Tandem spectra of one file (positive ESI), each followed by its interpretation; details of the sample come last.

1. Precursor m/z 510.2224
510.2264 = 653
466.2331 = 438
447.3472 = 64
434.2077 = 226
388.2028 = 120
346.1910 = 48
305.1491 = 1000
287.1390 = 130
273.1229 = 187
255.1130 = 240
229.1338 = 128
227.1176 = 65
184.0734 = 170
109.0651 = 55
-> By mass alone: 109.0651 C7H9O+. RT 7.4 min.

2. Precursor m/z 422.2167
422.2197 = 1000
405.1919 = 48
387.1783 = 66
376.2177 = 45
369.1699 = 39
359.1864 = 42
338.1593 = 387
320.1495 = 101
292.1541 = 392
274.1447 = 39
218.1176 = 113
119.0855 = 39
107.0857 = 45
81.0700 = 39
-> By mass alone: 119.0855 C9H11+, 107.0857 C8H11+, 81.0700 C6H9+. RT 7.4 min.

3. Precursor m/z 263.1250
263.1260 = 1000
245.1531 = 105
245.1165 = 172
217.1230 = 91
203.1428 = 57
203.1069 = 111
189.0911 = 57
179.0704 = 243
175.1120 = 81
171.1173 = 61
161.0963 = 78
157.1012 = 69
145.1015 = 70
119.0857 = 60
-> By mass alone: 119.0857 C9H11+. RT 7.4 min.

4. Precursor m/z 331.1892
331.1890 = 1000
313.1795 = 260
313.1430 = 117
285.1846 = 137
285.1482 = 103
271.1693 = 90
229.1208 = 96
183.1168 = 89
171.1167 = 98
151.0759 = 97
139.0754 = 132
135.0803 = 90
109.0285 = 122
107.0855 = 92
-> By mass alone: 171.1167 C13H15+, 151.0759 C9H11O2+, 135.0803 C9H11O+, 109.0285 C6H5O2+, 107.0855 C8H11+. RT 7.4 min.

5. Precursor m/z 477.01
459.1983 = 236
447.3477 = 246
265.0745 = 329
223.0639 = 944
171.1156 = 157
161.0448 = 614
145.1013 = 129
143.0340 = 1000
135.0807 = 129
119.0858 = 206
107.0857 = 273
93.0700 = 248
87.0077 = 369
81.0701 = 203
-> By mass alone: 161.0448 C6H9O5+, 143.0340 C6H7O4+, 135.0807 C9H11O+, 119.0858 C9H11+, 107.0857 C8H11+, 93.0700 C7H9+, 87.0077 C3H3O3+, 81.0701 C6H9+. RT 7.4 min.

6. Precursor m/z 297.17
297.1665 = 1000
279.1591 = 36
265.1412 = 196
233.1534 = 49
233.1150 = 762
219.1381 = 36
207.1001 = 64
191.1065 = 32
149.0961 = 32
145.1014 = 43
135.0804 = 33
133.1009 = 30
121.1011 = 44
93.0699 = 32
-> By mass alone: 121.1011 C9H13+. RT 7.4 min.

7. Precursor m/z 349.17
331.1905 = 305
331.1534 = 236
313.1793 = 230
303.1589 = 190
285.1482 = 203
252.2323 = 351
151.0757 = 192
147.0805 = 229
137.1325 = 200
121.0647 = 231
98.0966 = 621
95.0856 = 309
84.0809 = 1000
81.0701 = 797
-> By mass alone: 151.0757 C9H11O2+, 137.1325 C10H17+, 121.0647 C8H9O+, 98.0966 C6H12N+, 95.0856 C7H11+, 84.0809 C5H10N+, 81.0701 C6H9+. RT 7.5 min.

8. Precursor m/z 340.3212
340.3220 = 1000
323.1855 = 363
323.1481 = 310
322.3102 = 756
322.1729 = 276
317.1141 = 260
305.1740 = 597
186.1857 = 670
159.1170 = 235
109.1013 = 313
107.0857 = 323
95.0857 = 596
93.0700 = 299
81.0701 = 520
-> By mass alone: 109.1013 C8H13+, 107.0857 C8H11+, 95.0857 C7H11+, 93.0700 C7H9+, 81.0701 C6H9+. RT 7.5 min.

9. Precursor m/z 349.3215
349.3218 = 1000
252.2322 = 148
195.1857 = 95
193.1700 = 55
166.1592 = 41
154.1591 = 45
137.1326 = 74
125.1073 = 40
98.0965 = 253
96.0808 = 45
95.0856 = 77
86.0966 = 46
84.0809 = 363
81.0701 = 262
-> By mass alone: 166.1592 C11H20N+, 154.1591 C10H20N+, 137.1326 C10H17+, 125.1073 C7H13N2+, 98.0965 C6H12N+, 96.0808 C6H10N+, 95.0856 C7H11+, 86.0966 C5H12N+, 84.0809 C5H10N+, 81.0701 C6H9+. RT 7.5 min.

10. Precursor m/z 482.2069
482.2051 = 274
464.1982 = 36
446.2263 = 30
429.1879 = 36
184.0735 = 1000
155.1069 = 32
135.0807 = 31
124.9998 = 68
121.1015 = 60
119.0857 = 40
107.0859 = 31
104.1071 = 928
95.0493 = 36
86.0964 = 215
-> By mass alone: 121.1015 C9H13+, 104.1071 C5H14NO+, 86.0964 C5H12N+. RT 7.5 min.

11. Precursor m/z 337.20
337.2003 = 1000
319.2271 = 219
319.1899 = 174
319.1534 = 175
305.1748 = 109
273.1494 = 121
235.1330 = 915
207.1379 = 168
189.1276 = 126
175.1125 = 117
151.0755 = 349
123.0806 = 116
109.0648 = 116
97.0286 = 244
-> By mass alone: 123.0806 C8H11O+, 109.0648 C7H9O+, 97.0286 C5H5O2+. RT 7.6 min.

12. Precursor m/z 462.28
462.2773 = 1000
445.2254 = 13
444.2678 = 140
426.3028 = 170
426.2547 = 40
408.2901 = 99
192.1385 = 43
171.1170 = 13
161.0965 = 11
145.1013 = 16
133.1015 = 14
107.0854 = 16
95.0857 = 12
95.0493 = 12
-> By mass alone: 171.1170 C13H15+, 107.0854 C8H11+, 95.0857 C7H11+, 95.0493 C6H7O+. RT 7.7 min.

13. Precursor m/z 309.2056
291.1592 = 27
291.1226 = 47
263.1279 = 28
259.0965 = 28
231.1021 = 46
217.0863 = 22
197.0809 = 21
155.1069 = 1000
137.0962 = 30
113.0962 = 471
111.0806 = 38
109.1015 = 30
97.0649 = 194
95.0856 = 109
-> Possibly a dimer of the ion at 155.1069. By mass alone: 155.1069 C9H15O2+, 113.0962 C7H13O+, 97.0649 C6H9O+, 95.0856 C7H11+. RT 7.8 min.

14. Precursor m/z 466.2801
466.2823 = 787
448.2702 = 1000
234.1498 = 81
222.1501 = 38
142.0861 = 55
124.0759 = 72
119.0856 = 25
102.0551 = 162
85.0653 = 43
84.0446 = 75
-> By mass alone: 142.0861 C7H12NO2+, 124.0759 C7H10NO+, 102.0551 C4H8NO2+, 84.0446 C4H6NO+. RT 7.9 min.

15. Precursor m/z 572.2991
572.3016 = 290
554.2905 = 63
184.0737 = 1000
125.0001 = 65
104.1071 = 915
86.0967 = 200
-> By mass alone: 104.1071 C5H14NO+, 86.0967 C5H12N+. RT 7.9 min.

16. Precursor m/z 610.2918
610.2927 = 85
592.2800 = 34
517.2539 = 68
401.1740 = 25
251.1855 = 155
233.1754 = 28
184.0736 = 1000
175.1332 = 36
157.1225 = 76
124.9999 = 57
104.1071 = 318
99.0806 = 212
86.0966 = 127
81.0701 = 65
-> By mass alone: 157.1225 C9H17O2+, 104.1071 C5H14NO+, 99.0806 C6H11O+, 86.0966 C5H12N+, 81.0701 C6H9+. RT 7.9 min.

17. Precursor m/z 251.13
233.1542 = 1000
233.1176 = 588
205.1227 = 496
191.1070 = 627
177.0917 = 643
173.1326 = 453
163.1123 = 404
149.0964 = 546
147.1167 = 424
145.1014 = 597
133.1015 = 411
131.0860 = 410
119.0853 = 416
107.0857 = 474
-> By mass alone: 173.1326 C13H17+, 163.1123 C11H15O+, 149.0964 C10H13O+, 147.1167 C11H15+, 131.0860 C10H11+, 119.0853 C9H11+, 107.0857 C8H11+. RT 7.9 min.

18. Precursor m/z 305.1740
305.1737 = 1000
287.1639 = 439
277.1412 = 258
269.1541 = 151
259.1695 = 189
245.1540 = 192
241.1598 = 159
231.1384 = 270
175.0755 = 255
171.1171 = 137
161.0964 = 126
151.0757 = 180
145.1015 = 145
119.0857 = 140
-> By mass alone: 171.1171 C13H15+, 151.0757 C9H11O2+, 119.0857 C9H11+. RT 8.0 min.

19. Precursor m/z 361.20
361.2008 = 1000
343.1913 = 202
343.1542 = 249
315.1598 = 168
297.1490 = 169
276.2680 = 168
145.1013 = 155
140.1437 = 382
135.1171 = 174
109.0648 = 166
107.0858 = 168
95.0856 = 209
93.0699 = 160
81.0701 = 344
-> By mass alone: 140.1437 C9H18N+, 135.1171 C10H15+, 109.0648 C7H9O+, 107.0858 C8H11+, 95.0856 C7H11+, 93.0699 C7H9+, 81.0701 C6H9+. RT 8.0 min.

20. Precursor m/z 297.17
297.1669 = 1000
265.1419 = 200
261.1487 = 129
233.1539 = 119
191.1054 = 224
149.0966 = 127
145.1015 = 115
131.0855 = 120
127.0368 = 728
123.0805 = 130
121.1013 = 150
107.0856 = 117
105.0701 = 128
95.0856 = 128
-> By mass alone: 149.0966 C10H13O+, 131.0855 C10H11+, 123.0805 C8H11O+, 121.1013 C9H13+, 107.0856 C8H11+, 105.0701 C8H9+, 95.0856 C7H11+. RT 8.1 min.

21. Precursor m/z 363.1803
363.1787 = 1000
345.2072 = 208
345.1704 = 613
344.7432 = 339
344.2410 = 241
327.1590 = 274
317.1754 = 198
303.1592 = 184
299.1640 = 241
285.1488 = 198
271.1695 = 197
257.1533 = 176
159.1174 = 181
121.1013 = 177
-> By mass alone: 159.1174 C12H15+, 121.1013 C9H13+. RT 8.1 min.

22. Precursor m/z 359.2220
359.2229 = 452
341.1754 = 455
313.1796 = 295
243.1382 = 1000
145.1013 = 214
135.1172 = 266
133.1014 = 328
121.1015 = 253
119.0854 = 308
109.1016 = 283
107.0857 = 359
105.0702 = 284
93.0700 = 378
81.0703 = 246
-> By mass alone: 135.1172 C10H15+, 121.1015 C9H13+, 119.0854 C9H11+, 109.1016 C8H13+, 107.0857 C8H11+, 105.0702 C8H9+, 93.0700 C7H9+, 81.0703 C6H9+. RT 8.1 min.

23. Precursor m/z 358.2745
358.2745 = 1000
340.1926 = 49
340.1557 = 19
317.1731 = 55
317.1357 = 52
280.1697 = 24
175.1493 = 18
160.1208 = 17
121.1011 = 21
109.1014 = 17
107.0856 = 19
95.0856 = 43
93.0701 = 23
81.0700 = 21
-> By mass alone: 121.1011 C9H13+, 109.1014 C8H13+, 107.0856 C8H11+, 95.0856 C7H11+, 93.0701 C7H9+, 81.0700 C6H9+. RT 8.2 min.

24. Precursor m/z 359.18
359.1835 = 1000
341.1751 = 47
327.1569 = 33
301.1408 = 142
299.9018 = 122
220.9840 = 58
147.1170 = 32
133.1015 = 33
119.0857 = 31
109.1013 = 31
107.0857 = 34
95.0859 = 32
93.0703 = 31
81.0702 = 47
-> By mass alone: 147.1170 C11H15+, 119.0857 C9H11+, 109.1013 C8H13+, 107.0857 C8H11+, 95.0859 C7H11+, 93.0703 C7H9+, 81.0702 C6H9+. RT 8.2 min.

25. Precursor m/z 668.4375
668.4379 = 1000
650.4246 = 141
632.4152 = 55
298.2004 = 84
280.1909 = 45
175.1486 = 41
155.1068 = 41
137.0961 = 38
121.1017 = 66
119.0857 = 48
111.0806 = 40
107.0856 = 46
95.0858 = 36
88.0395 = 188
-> By mass alone: 155.1068 C9H15O2+, 137.0961 C9H13O+, 121.1017 C9H13+, 119.0857 C9H11+, 111.0806 C7H11O+, 107.0856 C8H11+, 95.0858 C7H11+, 88.0395 C3H6NO2+. RT 8.3 min.

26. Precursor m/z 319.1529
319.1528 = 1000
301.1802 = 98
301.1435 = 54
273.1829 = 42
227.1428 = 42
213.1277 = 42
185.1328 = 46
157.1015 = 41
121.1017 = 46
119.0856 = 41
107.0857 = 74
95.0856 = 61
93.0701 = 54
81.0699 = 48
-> By mass alone: 157.1015 C12H13+, 121.1017 C9H13+, 119.0856 C9H11+, 107.0857 C8H11+, 95.0856 C7H11+, 93.0701 C7H9+, 81.0699 C6H9+. RT 8.3 min.

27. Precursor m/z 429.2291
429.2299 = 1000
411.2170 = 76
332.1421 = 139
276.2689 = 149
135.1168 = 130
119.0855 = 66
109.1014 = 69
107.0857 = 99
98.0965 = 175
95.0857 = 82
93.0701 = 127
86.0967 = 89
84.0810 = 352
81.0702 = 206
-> By mass alone: 135.1168 C10H15+, 119.0855 C9H11+, 109.1014 C8H13+, 107.0857 C8H11+, 98.0965 C6H12N+, 95.0857 C7H11+, 93.0701 C7H9+, 86.0967 C5H12N+, 84.0810 C5H10N+, 81.0702 C6H9+. RT 8.4 min.

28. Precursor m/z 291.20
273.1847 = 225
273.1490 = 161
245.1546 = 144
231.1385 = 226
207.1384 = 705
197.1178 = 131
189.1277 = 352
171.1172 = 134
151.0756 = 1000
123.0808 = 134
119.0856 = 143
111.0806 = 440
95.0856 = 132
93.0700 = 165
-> Unknown. RT 8.4 min.

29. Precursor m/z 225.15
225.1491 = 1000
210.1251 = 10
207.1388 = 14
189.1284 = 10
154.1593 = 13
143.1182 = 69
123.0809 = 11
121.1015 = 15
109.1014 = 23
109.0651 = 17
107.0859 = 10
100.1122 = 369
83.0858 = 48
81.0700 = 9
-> By mass alone: 109.1014 C8H13+, 83.0858 C6H11+. RT 8.4 min.

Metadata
Source given for the study: environmental samples
Acquired on: Q Exactive
Preparation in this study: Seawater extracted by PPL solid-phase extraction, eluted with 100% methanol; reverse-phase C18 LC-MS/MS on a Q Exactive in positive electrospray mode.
Sample: extract: PPL solid-phase extraction, methanol elution; latitude and longitude as deposited: 34.85 N, 121.44 W; method: C18 reverse phase, positive ESI, Q Exactive; material: seawater dissolved organic matter
Data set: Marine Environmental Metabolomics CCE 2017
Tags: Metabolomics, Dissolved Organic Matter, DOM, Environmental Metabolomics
